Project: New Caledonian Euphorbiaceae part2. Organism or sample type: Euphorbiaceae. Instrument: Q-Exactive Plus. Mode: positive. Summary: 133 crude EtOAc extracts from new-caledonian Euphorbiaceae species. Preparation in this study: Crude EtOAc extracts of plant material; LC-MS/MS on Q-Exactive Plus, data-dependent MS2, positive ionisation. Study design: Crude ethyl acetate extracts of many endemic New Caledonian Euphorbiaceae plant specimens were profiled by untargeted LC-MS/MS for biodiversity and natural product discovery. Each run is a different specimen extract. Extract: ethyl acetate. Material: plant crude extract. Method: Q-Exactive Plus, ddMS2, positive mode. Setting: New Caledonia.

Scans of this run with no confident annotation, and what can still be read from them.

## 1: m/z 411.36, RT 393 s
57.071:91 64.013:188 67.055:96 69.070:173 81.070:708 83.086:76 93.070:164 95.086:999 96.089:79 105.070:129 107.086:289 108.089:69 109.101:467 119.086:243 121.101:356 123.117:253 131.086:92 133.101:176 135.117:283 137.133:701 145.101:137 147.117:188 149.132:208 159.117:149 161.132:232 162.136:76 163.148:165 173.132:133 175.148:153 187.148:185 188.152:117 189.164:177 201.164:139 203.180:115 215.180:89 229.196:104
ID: Small ions: 173.132 C13H17+, 163.148 C12H19+, 137.133 C10H17+, 131.086 C10H11+, 119.086 C9H11+, 109.101 C8H13+, 107.086 C8H11+, 105.070 C8H9+, 95.086 C7H11+, 93.070 C7H9+, 83.086 C6H11+, 81.070 C6H9+, 69.070 C5H9+, 67.055 C5H7+, 57.071 C4H9+.

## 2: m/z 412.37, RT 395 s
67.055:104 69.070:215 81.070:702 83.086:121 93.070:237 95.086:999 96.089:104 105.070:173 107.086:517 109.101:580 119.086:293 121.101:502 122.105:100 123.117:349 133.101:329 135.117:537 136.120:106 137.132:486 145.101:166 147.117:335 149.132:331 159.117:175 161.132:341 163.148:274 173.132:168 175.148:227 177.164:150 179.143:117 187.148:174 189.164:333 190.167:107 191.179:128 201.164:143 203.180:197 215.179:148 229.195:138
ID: Small ions: 173.132 C13H17+, 163.148 C12H19+, 137.132 C10H17+, 119.086 C9H11+, 109.101 C8H13+, 107.086 C8H11+, 105.070 C8H9+, 95.086 C7H11+, 93.070 C7H9+, 83.086 C6H11+, 81.070 C6H9+, 69.070 C5H9+, 67.055 C5H7+.

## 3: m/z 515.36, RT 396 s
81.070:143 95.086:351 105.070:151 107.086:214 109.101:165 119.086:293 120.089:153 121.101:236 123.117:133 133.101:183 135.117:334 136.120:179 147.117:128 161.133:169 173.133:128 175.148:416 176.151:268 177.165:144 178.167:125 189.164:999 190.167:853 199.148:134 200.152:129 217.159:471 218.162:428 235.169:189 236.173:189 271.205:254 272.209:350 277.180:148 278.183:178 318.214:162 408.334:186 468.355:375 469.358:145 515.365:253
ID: Small ions: 173.133 C13H17+, 119.086 C9H11+, 109.101 C8H13+, 107.086 C8H11+, 105.070 C8H9+, 95.086 C7H11+, 81.070 C6H9+.

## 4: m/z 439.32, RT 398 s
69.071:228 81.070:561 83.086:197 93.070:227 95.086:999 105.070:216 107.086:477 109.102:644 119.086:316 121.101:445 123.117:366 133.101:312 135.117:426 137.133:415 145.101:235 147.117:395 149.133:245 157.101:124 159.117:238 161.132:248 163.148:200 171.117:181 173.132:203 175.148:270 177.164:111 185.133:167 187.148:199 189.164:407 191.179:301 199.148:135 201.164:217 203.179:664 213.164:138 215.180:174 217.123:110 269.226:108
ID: Small ions: 173.132 C13H17+, 171.117 C13H15+, 163.148 C12H19+, 157.101 C12H13+, 137.133 C10H17+, 119.086 C9H11+, 109.102 C8H13+, 107.086 C8H11+, 105.070 C8H9+, 95.086 C7H11+, 93.070 C7H9+, 83.086 C6H11+, 81.070 C6H9+, 69.071 C5H9+.

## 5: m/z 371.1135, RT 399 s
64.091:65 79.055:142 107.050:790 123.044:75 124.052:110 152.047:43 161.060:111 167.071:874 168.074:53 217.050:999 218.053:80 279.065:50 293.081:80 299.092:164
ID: Small ions: 123.044 C7H7O2+, 107.050 C7H7O+, 79.055 C6H7+.

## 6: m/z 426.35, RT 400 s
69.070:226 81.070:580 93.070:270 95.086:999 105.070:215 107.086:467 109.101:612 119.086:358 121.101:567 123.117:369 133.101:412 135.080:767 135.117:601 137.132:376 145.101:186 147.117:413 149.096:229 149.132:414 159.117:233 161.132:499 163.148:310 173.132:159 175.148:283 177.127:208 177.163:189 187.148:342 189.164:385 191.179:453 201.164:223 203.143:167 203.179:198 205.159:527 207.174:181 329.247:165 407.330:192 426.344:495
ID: Small ions: 173.132 C13H17+, 163.148 C12H19+, 149.096 C10H13O+, 137.132 C10H17+, 135.080 C9H11O+, 119.086 C9H11+, 109.101 C8H13+, 107.086 C8H11+, 105.070 C8H9+, 95.086 C7H11+, 93.070 C7H9+, 81.070 C6H9+, 69.070 C5H9+.

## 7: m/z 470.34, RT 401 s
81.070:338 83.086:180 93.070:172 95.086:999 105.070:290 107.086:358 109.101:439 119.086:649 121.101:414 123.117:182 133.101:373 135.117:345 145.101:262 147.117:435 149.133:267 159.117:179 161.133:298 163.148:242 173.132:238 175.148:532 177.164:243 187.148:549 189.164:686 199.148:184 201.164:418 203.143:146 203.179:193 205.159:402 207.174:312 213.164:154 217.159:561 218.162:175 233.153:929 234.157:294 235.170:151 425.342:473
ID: Small ions: 173.132 C13H17+, 163.148 C12H19+, 119.086 C9H11+, 109.101 C8H13+, 107.086 C8H11+, 105.070 C8H9+, 95.086 C7H11+, 93.070 C7H9+, 83.086 C6H11+, 81.070 C6H9+.

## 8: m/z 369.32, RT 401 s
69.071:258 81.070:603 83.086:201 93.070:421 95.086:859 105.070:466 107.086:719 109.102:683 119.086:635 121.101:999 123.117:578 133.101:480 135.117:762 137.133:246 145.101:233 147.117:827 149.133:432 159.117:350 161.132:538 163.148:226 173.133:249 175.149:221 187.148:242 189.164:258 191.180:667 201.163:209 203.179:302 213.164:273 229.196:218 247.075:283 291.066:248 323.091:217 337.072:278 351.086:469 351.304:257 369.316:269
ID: Small ions: 163.148 C12H19+, 137.133 C10H17+, 119.086 C9H11+, 109.102 C8H13+, 107.086 C8H11+, 105.070 C8H9+, 95.086 C7H11+, 93.070 C7H9+, 83.086 C6H11+, 81.070 C6H9+, 69.071 C5H9+.

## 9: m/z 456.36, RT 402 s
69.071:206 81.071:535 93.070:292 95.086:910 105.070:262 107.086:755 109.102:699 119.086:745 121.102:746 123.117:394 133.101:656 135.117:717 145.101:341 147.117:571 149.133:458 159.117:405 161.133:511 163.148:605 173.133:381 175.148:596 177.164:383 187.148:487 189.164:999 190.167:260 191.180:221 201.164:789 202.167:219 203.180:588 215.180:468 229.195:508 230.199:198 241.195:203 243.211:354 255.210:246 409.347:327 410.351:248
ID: Small ions: 173.133 C13H17+, 163.148 C12H19+, 119.086 C9H11+, 109.102 C8H13+, 107.086 C8H11+, 105.070 C8H9+, 95.086 C7H11+, 93.070 C7H9+, 81.071 C6H9+, 69.071 C5H9+.

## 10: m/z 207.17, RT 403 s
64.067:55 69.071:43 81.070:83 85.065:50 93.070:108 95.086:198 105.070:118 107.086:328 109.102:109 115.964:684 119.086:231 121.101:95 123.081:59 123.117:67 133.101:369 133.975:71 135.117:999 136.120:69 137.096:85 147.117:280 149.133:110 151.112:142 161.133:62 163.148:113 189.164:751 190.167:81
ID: Unknown.

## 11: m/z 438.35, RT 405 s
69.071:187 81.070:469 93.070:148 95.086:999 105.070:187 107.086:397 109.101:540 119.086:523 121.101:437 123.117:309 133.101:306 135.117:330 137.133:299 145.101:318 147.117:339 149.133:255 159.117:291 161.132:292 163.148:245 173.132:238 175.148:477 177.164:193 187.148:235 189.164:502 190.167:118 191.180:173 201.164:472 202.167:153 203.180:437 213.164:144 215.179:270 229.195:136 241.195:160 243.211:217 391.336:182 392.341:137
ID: Small ions: 173.132 C13H17+, 163.148 C12H19+, 137.133 C10H17+, 119.086 C9H11+, 109.101 C8H13+, 107.086 C8H11+, 105.070 C8H9+, 95.086 C7H11+, 93.070 C7H9+, 81.070 C6H9+, 69.071 C5H9+.

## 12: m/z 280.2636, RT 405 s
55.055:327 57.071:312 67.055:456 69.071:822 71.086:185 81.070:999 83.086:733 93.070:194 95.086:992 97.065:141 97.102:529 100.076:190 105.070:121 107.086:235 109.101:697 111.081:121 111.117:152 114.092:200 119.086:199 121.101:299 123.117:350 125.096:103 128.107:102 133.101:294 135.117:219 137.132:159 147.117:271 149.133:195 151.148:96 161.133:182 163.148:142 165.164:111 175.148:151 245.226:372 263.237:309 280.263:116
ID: Small ions: 165.164 C12H21+, 163.148 C12H19+, 151.148 C11H19+, 137.132 C10H17+, 128.107 C7H14NO+, 125.096 C8H13O+, 114.092 C6H12NO+, 111.117 C8H15+, 111.081 C7H11O+, 109.101 C8H13+, 107.086 C8H11+, 100.076 C5H10NO+, 97.102 C7H13+, 97.065 C6H9O+, 95.086 C7H11+, 93.070 C7H9+, 83.086 C6H11+, 81.070 C6H9+, 71.086 C5H11+, 69.071 C5H9+, 67.055 C5H7+, 57.071 C4H9+, 55.055 C4H7+.

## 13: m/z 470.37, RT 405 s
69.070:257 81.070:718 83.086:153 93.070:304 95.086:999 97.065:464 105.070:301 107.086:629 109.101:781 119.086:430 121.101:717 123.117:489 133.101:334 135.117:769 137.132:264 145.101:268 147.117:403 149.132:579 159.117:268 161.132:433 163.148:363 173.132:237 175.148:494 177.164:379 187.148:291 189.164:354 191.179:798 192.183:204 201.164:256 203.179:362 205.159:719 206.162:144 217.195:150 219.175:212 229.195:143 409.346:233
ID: Ion C31H49O3+, likely [M+H]+ of C31H48O3; structure open. Likely class: Prenol lipids. The selected precursor is its M+1 isotope peak. (p = 0.88)

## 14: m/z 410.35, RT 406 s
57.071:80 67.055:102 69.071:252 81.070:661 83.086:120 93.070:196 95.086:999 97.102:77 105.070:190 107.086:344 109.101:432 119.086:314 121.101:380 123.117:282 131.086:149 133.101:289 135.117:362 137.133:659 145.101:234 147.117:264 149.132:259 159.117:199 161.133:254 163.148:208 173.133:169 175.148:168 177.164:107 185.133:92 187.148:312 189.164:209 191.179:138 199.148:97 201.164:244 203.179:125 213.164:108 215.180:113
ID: Ion formula C29H45O+; adduct and structure open. The selected precursor is its M+1 isotope peak. (p = 0.98)

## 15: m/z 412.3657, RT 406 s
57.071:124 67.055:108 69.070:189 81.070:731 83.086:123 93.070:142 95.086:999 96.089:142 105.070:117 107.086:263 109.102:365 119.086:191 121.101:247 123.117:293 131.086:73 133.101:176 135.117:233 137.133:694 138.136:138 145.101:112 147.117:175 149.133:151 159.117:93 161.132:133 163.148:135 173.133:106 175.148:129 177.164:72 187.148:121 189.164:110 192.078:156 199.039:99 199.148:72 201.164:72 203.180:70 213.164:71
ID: Ion formula C29H47O+; adduct and structure open. The selected precursor is its M+1 isotope peak. (p = 0.98)

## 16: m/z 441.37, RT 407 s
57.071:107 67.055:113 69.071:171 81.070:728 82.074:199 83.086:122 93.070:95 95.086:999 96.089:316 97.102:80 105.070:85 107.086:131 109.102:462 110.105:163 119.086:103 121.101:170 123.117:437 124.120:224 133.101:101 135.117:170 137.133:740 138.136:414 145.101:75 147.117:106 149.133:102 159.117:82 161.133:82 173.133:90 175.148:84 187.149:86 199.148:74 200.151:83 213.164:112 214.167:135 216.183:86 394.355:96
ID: Small ions: 173.133 C13H17+, 137.133 C10H17+, 119.086 C9H11+, 109.102 C8H13+, 107.086 C8H11+, 105.070 C8H9+, 97.102 C7H13+, 95.086 C7H11+, 93.070 C7H9+, 83.086 C6H11+, 81.070 C6H9+, 69.071 C5H9+, 67.055 C5H7+, 57.071 C4H9+.
